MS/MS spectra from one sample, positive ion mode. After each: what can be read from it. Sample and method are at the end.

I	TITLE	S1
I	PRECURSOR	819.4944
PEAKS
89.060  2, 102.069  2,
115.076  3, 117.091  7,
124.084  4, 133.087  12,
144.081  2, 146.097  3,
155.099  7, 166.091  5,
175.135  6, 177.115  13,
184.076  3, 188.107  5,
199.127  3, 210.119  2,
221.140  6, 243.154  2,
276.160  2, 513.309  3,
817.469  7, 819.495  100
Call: Fragments with one fitting formula: 89.060 C4H9O2+. It comes off at 1035 s.

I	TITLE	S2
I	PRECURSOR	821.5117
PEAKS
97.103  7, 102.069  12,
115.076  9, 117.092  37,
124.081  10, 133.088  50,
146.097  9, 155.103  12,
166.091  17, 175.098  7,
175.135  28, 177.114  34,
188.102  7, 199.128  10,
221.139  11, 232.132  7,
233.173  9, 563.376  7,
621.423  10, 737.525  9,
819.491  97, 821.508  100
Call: Fragments with one fitting formula: 97.103 C7H13+. It comes off at 1025 s.

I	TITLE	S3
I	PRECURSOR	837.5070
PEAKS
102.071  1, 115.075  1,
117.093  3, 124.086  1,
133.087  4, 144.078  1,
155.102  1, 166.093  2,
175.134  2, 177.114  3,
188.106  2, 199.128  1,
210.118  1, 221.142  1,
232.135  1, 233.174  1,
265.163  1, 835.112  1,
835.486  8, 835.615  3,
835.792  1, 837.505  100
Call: Fragments with one fitting formula: 117.093 C6H13O2+. It comes off at 1030 s.

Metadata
Organism: Nostoc calcicola
Acquired on: impact
Fraction: BB5
Study: Fractionation of strain 142 and 5
